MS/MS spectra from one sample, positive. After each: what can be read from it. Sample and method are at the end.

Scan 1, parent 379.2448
81.0702 28 C6H9+
93.0701 29 C7H9+
95.0858 25 C7H11+
107.0858 25 C8H11+
121.1014 24 C9H13+
125.0963 24 C8H13O+
175.0156 53
337.1048 57
337.2354 34 C18H34NaO4+ (C2H2O lost)
379.2455 100 C20H36NaO5+ (precursor)
ID: Tentative composition C20H36NaO5+. A better scan would help confirm this. Estimated probability 0.78. RT = 239 s

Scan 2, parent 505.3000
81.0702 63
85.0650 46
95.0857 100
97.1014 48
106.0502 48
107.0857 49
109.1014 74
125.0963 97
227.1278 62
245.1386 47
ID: Small ions: 109.1014 C8H13+, 107.0857 C8H11+, 106.0502 C3H8NO3+, 97.1014 C7H13+, 95.0857 C7H11+, 85.0650 C5H9O+, 81.0702 C6H9+. RT = 240 s

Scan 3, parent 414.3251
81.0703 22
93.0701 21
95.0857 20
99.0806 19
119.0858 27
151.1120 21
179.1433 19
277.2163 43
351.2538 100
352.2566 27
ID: Small ions: 119.0858 C9H11+, 95.0857 C7H11+, 93.0701 C7H9+, 81.0703 C6H9+. RT = 240 s

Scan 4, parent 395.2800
57.0704 26 C4H9+
71.0859 29 C5H11+
85.1014 29 C6H13+
89.0599 53
95.0857 20 C7H11+
107.0857 14 C8H11+
133.0860 34
149.0600 68 C9H9O2+
379.3061 27
395.2799 100 C23H39O5+ (precursor)
ID: Composition C23H39O5+; not identified further. A better scan would help confirm this. Estimated probability 0.93. RT = 241 s

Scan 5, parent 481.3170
57.0705 6 C4H9+
81.0701 9 C6H9+
89.0599 9
95.0858 10 C7H11+
97.1013 5 C7H13+
107.0857 7 C8H11+
109.1013 6 C8H13+
125.0965 7 C8H13O+
133.1013 6 C10H13+
481.3148 100 C27H45O7+ (precursor)
ID: Composition C27H45O7+; not identified further. A better scan would help confirm this. Estimated probability 0.93. RT = 241 s

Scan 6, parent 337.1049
67.0547 2 C5H7+
81.0702 11 C6H9+
93.0701 2 C7H9+
95.0857 3 C7H11+
98.9844 6
109.0650 12 C7H9O+
127.0755 6 C7H11O2+
225.0527 14 C12H10NaO3+ (C6H8O2 lost)
319.2276 2
337.1048 100 C18H18NaO5+ (precursor)
ID: Likely formula C18H18O5 ([M+Na]+, ion C18H18NaO5+). A better scan would help confirm this. Estimated probability 0.82. RT = 241 s

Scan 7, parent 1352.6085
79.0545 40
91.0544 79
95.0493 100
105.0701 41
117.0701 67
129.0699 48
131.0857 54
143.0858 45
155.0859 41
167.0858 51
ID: Small ions: 155.0859 C12H11+, 143.0858 C11H11+, 131.0857 C10H11+, 129.0699 C10H9+, 117.0701 C9H9+, 105.0701 C8H9+, 91.0544 C7H7+, 79.0545 C6H7+. Possible markers: 91.0544 (benzyl or tropylium). RT = 242 s

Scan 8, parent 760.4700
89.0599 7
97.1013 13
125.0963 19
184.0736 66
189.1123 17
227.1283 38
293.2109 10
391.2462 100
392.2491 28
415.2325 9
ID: Small ions: 97.1013 C7H13+, 89.0599 C4H9O2+. RT = 242 s

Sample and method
Organism or sample type: Homo sapiens
MS platform: Q Exactive
Time: day 1
Extract: ethanol-water (9:1)
Method: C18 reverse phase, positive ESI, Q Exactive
Material: feces
